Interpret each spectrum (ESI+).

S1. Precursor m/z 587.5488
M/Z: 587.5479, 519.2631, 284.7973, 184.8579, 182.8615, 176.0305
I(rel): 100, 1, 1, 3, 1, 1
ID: Reads as inorganic or metal-containing ion. Retention time: 7.2 min.

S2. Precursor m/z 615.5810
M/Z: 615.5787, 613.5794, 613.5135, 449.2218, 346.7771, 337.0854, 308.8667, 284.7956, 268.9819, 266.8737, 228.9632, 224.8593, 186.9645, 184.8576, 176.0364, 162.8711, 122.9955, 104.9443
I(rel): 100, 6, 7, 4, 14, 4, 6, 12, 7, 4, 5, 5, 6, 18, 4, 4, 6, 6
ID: Reads as inorganic or metal-containing ion. A better scan would help confirm this. Retention time: 7.3 min.

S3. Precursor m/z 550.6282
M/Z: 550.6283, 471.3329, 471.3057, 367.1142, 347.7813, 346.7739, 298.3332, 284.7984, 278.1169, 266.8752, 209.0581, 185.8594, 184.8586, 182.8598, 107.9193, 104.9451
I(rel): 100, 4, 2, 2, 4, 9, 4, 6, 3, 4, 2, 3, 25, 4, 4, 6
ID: Reads as inorganic or metal-containing ion. Retention time: 7.3 min.

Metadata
Organism or sample type: Bacteroides thetaiotaomicron
MS platform: impact HD
This injection: treatment: no supplement (control); time: 48 h; extract: 50% methanol-water; strain: VPI-5482; setting: anaerobic; medium: diluted BHI
Dataset: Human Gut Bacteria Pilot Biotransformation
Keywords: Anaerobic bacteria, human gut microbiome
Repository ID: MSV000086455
